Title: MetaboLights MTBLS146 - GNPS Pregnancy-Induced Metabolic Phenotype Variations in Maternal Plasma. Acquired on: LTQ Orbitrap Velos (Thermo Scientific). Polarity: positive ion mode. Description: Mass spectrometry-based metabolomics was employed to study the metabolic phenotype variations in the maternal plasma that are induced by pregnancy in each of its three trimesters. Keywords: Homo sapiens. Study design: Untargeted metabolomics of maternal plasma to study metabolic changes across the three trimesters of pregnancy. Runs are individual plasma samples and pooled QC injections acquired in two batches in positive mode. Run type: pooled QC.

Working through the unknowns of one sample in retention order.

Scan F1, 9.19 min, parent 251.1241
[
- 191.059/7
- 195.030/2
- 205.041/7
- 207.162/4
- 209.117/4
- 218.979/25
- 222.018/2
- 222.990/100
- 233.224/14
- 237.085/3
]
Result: Tentative composition C12H20NaO4+. Another ion of the same compound would help confirm this. Some main peaks are unassigned, so the spectrum may be mixed.

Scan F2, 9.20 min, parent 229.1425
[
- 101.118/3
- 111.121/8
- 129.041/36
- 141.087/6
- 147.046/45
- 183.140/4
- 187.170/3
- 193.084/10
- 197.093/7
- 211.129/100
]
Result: Tentative composition C12H21O4+. This scan alone may not settle the call.

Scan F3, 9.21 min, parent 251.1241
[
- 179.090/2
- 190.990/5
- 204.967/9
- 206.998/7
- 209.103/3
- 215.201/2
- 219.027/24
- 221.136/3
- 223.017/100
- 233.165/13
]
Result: Tentative composition C12H20NaO4+. Another ion of the same compound would help confirm this. Some main peaks are unassigned, so the spectrum may be mixed.

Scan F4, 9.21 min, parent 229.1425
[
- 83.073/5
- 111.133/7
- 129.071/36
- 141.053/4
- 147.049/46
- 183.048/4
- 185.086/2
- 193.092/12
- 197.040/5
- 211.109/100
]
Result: Tentative composition C12H21O4+. This scan alone may not settle the call. Some main peaks are unassigned, so the spectrum may be mixed.

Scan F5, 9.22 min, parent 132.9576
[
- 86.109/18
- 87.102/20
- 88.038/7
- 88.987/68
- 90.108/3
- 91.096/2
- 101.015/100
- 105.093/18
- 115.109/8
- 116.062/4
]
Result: Reads as inorganic or metal-containing ion. This scan alone may not settle the call. (p = 0.73)

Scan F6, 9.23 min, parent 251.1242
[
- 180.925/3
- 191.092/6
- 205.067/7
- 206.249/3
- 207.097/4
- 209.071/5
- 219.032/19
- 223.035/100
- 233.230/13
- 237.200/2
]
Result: Tentative composition C12H20NaO4+. Another ion of the same compound would help confirm this. Some main peaks are unassigned, so the spectrum may be mixed.

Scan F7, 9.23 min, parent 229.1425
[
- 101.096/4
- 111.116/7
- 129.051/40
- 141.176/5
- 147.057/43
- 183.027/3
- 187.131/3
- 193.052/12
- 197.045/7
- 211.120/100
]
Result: The ion is C12H21O4+. This scan alone may not settle the call. Some main peaks are unassigned, so the spectrum may be mixed.

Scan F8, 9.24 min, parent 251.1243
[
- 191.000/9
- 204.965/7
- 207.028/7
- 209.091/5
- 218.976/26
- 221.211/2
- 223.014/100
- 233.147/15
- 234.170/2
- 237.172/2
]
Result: Tentative composition C12H20NaO4+. Another ion of the same compound would help confirm this. Some main peaks are unassigned, so the spectrum may be mixed.

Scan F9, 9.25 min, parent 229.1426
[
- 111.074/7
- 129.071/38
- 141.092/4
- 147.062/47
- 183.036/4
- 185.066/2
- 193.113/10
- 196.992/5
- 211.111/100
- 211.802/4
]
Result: The ion is C12H21O4+. This scan alone may not settle the call. Some main peaks are unassigned, so the spectrum may be mixed.

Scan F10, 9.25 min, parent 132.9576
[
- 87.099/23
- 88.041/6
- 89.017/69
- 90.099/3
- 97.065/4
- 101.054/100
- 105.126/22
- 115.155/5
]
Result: Reads as inorganic or metal-containing ion. This scan alone may not settle the call. (p = 0.74)

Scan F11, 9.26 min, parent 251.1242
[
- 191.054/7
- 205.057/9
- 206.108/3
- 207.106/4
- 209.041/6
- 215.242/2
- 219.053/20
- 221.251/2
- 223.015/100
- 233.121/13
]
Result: The ion is C12H20NaO4+. Another ion of the same compound would help confirm this. Some main peaks are unassigned, so the spectrum may be mixed.

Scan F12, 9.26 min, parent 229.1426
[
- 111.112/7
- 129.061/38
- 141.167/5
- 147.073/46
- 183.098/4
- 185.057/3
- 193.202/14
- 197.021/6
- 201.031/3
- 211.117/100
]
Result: Tentative composition C12H21O4+. This scan alone may not settle the call. Some main peaks are unassigned, so the spectrum may be mixed.

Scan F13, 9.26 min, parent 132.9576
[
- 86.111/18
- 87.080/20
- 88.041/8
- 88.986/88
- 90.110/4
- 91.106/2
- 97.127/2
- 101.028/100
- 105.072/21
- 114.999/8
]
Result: Reads as inorganic or metal-containing ion. This scan alone may not settle the call. (p = 0.73)

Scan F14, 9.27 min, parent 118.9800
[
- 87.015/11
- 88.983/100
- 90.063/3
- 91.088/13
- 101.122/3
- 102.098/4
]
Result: Reads as inorganic or metal-containing ion. This scan alone may not settle the call. (p = 0.78)

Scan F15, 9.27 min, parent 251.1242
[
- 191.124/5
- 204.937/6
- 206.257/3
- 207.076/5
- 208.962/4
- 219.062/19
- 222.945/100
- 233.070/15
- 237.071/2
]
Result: Tentative composition C12H20NaO4+. Another ion of the same compound would help confirm this. Some main peaks are unassigned, so the spectrum may be mixed.

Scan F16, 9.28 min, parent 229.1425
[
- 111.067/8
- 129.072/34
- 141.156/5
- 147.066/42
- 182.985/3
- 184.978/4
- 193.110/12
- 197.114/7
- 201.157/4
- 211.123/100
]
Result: Tentative composition C12H21O4+. This scan alone may not settle the call. Some main peaks are unassigned, so the spectrum may be mixed.

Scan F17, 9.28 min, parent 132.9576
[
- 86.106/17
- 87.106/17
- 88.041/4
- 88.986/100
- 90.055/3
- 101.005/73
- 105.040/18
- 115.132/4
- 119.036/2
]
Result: Reads as inorganic or metal-containing ion. This scan alone may not settle the call. (p = 0.71)

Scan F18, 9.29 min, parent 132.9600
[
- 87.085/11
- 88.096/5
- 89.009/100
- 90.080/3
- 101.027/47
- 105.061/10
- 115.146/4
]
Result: Reads as inorganic or metal-containing ion. This scan alone may not settle the call. (p = 0.78)

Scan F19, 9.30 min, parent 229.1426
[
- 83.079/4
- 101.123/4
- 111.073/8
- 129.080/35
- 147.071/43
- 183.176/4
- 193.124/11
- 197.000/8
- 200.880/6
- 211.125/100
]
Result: Tentative composition C12H21O4+. This scan alone may not settle the call. Some main peaks are unassigned, so the spectrum may be mixed.

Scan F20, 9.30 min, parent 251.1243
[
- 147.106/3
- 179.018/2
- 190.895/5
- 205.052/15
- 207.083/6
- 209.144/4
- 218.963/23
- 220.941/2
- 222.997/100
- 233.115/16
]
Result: Tentative composition C12H20NaO4+. Another ion of the same compound would help confirm this. Some main peaks are unassigned, so the spectrum may be mixed.

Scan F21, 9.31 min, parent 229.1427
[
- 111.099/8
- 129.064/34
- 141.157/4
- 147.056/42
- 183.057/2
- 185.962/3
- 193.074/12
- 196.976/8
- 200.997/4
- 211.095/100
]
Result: The ion is C12H21O4+. This scan alone may not settle the call. Some main peaks are unassigned, so the spectrum may be mixed.

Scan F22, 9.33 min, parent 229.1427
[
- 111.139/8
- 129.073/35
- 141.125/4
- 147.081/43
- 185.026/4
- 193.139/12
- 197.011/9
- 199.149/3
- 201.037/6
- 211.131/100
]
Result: Tentative composition C12H21O4+. This scan alone may not settle the call. (p = 0.80).
Assigned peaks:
211.131 C12H19O3+ (loss of H2O)
147.081 C10H11O+ (loss of C2H10O3)

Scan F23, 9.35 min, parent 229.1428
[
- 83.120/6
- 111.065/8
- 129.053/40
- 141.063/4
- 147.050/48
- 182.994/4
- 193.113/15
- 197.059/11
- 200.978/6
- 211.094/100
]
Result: Tentative composition C12H21O4+. This scan alone may not settle the call. Some main peaks are unassigned, so the spectrum may be mixed.

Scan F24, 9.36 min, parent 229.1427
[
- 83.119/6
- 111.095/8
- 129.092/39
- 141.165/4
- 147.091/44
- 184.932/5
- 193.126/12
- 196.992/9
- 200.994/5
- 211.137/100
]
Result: Tentative composition C12H21O4+. Some main peaks are unassigned, so the spectrum may be mixed.

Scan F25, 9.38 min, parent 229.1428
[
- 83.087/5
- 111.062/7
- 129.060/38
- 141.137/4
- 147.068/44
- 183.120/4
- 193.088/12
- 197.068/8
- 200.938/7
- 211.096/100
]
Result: The ion is C12H21O4+. This scan alone may not settle the call. Some main peaks are unassigned, so the spectrum may be mixed.

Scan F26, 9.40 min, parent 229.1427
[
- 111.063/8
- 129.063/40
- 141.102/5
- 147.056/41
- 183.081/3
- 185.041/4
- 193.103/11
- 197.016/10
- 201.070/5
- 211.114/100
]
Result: Tentative composition C12H21O4+. This scan alone may not settle the call. Some main peaks are unassigned, so the spectrum may be mixed.

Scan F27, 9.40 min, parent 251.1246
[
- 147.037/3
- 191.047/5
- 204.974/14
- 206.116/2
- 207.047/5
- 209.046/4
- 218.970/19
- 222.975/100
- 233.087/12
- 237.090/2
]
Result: Tentative composition C12H20NaO4+. Another ion of the same compound would help confirm this. Some main peaks are unassigned, so the spectrum may be mixed.

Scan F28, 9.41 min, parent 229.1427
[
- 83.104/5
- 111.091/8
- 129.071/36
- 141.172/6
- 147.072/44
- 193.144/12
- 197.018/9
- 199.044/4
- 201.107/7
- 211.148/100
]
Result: Tentative composition C12H21O4+. This scan alone may not settle the call. Some main peaks are unassigned, so the spectrum may be mixed.

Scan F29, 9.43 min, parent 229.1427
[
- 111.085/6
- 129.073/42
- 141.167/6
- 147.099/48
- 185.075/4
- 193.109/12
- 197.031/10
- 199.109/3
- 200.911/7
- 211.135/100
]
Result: Tentative composition C12H21O4+. This scan alone may not settle the call. Some main peaks are unassigned, so the spectrum may be mixed.

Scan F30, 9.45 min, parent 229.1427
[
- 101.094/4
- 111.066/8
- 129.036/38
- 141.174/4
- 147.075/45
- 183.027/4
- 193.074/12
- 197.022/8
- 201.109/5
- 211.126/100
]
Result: Tentative composition C12H21O4+. This scan alone may not settle the call. Some main peaks are unassigned, so the spectrum may be mixed.

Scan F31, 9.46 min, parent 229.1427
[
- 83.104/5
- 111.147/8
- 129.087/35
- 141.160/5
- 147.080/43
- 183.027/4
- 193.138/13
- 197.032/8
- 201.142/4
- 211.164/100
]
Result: Tentative composition C12H21O4+. This scan alone may not settle the call. Some main peaks are unassigned, so the spectrum may be mixed.

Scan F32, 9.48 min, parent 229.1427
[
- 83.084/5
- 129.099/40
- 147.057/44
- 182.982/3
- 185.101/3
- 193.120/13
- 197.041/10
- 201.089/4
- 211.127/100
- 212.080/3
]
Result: Tentative composition C12H21O4+. This scan alone may not settle the call. Some main peaks are unassigned, so the spectrum may be mixed.

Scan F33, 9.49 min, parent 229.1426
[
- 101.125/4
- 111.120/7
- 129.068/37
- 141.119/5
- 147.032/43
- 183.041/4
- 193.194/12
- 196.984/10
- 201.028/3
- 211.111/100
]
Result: Tentative composition C12H21O4+. This scan alone may not settle the call. Some main peaks are unassigned, so the spectrum may be mixed.

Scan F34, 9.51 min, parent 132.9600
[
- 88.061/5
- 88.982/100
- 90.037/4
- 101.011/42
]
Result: Reads as inorganic or metal-containing ion. This scan alone may not settle the call. (p = 0.78)
